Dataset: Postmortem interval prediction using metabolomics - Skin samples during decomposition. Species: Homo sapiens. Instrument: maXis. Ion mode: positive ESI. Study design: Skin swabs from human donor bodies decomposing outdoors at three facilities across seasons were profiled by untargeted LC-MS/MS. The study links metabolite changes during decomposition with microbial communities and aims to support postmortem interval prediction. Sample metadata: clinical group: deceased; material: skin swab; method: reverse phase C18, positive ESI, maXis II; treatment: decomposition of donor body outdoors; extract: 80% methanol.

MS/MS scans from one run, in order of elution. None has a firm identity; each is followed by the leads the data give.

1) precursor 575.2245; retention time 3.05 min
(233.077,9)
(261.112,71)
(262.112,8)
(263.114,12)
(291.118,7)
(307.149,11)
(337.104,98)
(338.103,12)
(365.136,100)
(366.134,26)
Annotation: C31H36NaO9+; most likely C31H36O9 as [M+Na]+. No structure assigned. Confidence 0.76.
Fragment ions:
- 233.077: C11H14NaO4+

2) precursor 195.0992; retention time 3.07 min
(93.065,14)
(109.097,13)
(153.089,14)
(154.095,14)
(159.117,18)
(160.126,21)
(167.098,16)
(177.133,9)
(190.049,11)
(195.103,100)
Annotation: Tentative composition C11H15O3+. A better scan would help confirm this.

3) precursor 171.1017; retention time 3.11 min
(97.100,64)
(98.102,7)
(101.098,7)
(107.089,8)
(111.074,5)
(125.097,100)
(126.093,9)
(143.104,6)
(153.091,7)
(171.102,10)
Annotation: C9H15O3+; most likely C9H14O3 as [M+H]+. No structure assigned. A better scan would help confirm this. Confidence 0.91.
Ranked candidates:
- 0.04 3,3,6,6-tetramethyloxane-2,5-dione, CC1(C)CC(=O)C(C)(C)OC1=O as [M+H]+
- 0.04 2,2-dimethyl-4-oxocyclohexane-1-carboxylic acid, CC1(C)CC(=O)CCC1C(=O)O as [M+H]+
- 0.03 Azelaic acid, O=C(O)CCCCCCCC(=O)O as [M+H-H2O]+
- 0.03 1,2,2-trimethyl-3-oxocyclopentane-1-carboxylic acid, CC1(C)C(=O)CCC1(C)C(=O)O as [M+H]+
- 0.86 other
Fragment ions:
- 97.100: C7H13+ (C2H2O3 lost)
- 125.097: C8H13O+ (CH2O2 lost)
- 153.091: C9H13O2+ (H2O lost)
- 171.102: precursor

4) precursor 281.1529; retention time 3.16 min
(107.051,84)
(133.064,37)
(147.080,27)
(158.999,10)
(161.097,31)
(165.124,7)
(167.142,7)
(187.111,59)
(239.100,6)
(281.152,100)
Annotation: Tentative composition C19H21O2+. Confidence 0.59.
Fragment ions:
- 133.064: C9H9O+ (C10H12O lost)
- 147.080: C10H11O+ (C9H10O lost)
- 161.097: C11H13O+ (C8H8O lost)
- 187.111: C13H15O+ (C6H6O lost)
- 281.152: precursor

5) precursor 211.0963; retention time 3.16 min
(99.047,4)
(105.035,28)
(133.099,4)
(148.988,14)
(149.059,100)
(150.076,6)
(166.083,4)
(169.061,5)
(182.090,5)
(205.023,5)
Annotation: Tentative formulas, best first: C11H15O4+, score 0.17. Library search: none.

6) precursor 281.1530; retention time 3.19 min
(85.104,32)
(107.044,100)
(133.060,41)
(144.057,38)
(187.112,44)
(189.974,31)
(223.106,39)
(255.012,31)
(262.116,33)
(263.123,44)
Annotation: Tentative composition C19H21O2+. A better scan would help confirm this. Much of the strong signal is not assigned to this ion.

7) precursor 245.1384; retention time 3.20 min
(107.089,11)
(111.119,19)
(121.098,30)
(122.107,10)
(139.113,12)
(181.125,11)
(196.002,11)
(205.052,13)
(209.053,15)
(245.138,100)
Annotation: Tentative composition C12H21O5+. A better scan would help confirm this.

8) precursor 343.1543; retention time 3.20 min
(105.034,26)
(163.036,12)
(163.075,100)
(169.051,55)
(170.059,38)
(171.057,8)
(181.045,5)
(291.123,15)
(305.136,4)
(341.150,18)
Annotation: [M+H]+ of C20H22O5; probably Di(propylene glycol) dibenzoate, CC(COCC(C)OC(=O)c1ccccc1)OC(=O)c1ccccc1 or a near isomer. Confidence 0.74.
Ranked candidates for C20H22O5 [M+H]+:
- 0.43 Di(propylene glycol) dibenzoate, CC(COCC(C)OC(=O)c1ccccc1)OC(=O)c1ccccc1
- 0.05 2-(2-benzoyloxypropoxy)propyl benzoate, CC(COC(=O)c1ccccc1)OCC(C)OC(=O)c1ccccc1
- 0.05 3-(3-benzoyloxypropoxy)propyl benzoate, O=C(OCCCOCCCOC(=O)c1ccccc1)c1ccccc1
- 0.47 other
Fragment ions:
- 105.034: C7H5O+
- 163.075: C10H11O2+ (C10H12O3 lost)
- 169.051: C8H9O4+ (C12H14O lost)
- 291.123: C16H19O5+ (C4H4 lost)
- 305.136: C17H21O5+ (C3H2 lost)

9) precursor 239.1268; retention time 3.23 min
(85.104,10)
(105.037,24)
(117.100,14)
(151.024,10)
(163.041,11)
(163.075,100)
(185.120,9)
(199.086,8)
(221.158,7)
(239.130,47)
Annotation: C13H19O4+; most likely C13H18O4 as [M+H]+. No structure assigned. Likely class: Benzene and substituted derivatives. A better scan would help confirm this. Confidence 0.93.
Ranked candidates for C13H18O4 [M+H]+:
- 0.30 1-(2-hydroxypropoxy)propan-2-yl benzoate, CC(O)COCC(C)OC(=O)c1ccccc1
- 0.11 3-(3-hydroxypropoxy)propyl benzoate, O=C(OCCCOCCCO)c1ccccc1
- 0.05 2-(2-hydroxypropoxy)propyl benzoate, CC(O)COC(C)COC(=O)c1ccccc1
- 0.05 1-(1-hydroxypropan-2-yloxy)propan-2-yl benzoate, CC(CO)OCC(C)OC(=O)c1ccccc1
- 0.03 2-(1-hydroxypropan-2-yloxy)propyl benzoate, CC(CO)OC(C)COC(=O)c1ccccc1
- 0.46 other
Fragment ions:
- 163.075: C10H11O2+ (C3H8O2 lost)
- 239.130: precursor

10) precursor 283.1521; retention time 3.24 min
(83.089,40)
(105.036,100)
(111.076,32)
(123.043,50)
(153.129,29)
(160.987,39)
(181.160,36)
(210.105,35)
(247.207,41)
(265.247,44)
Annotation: Low-mass fragments fit 153.129 C10H17O+. Formula: undetermined. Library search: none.

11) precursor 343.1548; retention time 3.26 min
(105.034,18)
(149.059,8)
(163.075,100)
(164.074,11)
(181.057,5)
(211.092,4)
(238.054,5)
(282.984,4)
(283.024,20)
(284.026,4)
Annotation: [M+H]+ of C20H22O5; best candidate, uncertain: Di(propylene glycol) dibenzoate, CC(COCC(C)OC(=O)c1ccccc1)OC(=O)c1ccccc1. Confidence 0.54.
Ranked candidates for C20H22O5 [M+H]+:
- 0.54 Di(propylene glycol) dibenzoate, CC(COCC(C)OC(=O)c1ccccc1)OC(=O)c1ccccc1
- 0.08 2-(2-benzoyloxypropoxy)propyl benzoate, CC(COC(=O)c1ccccc1)OCC(C)OC(=O)c1ccccc1
- 0.07 3-(3-benzoyloxypropoxy)propyl benzoate, O=C(OCCCOCCCOC(=O)c1ccccc1)c1ccccc1
- 0.31 other
Fragment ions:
- 105.034: C7H5O+
- 149.059: C9H9O2+ (C11H14O3 lost)
- 163.075: C10H11O2+ (C10H12O3 lost)

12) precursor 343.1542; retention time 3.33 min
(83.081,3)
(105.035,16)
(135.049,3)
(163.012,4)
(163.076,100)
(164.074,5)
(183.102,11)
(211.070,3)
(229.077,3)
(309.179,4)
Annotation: [M+H]+ of C20H22O5; best candidate, uncertain: Di(propylene glycol) dibenzoate, CC(COCC(C)OC(=O)c1ccccc1)OC(=O)c1ccccc1. A better scan would help confirm this. Confidence 0.50.
Ranked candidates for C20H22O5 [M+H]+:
- 0.50 Di(propylene glycol) dibenzoate, CC(COCC(C)OC(=O)c1ccccc1)OC(=O)c1ccccc1
- 0.07 3-(3-benzoyloxypropoxy)propyl benzoate, O=C(OCCCOCCCOC(=O)c1ccccc1)c1ccccc1
- 0.06 2-(2-benzoyloxypropoxy)propyl benzoate, CC(COC(=O)c1ccccc1)OCC(C)OC(=O)c1ccccc1
- 0.37 other
Fragment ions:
- 105.035: C7H5O+
- 163.076: C10H11O2+ (C10H12O3 lost)
- 183.102: C10H15O3+ (C10H8O2 lost)

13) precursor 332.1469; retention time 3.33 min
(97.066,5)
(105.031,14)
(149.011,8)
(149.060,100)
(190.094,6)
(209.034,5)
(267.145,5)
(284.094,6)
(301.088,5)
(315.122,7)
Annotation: Ion formula C18H22NO5+; adduct and structure open. A better scan would help confirm this. Confidence 0.92.
Fragment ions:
- 97.066: C6H9O+
- 149.060: C9H9O2+ (C9H13NO3 lost)
- 284.094: C16H14NO4+ (C2H8O lost)
- 315.122: C18H19O5+ (NH3 lost)

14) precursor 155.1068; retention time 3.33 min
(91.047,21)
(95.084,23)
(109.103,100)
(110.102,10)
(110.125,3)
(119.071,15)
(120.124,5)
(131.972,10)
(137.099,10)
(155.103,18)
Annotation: C9H15O2+; most likely C9H14O2 as [M+H]+. No structure assigned. Confidence 0.86.
Ranked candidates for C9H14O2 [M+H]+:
- 0.08 5-methyl-2-oxabicyclo[4.2.1]nonan-3-one, CC1CC(=O)OC2CCC1C2
- 0.05 2,6-dimethylcyclohex-3-ene-1-carboxylic acid, CC1C=CCC(C)C1C(=O)O
- 0.05 1,5-dimethyl-6-oxabicyclo[3.2.1]octan-7-one, CC12CCCC(C)(C1)C(=O)O2
- 0.82 other
Fragment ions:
- 95.084: C7H11+ (C2H4O2 lost)
- 109.103: C8H13+ (CH2O2 lost)

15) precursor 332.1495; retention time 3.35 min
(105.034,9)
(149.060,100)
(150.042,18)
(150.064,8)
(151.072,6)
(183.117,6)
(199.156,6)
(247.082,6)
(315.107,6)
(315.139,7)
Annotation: Tentative composition C18H22NO5+. Confidence 0.57.
Fragment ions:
- 105.034: C7H5O+
- 149.060: C9H9O2+ (C9H13NO3 lost)
- 183.117: C14H15+ (C4H7NO5 lost)
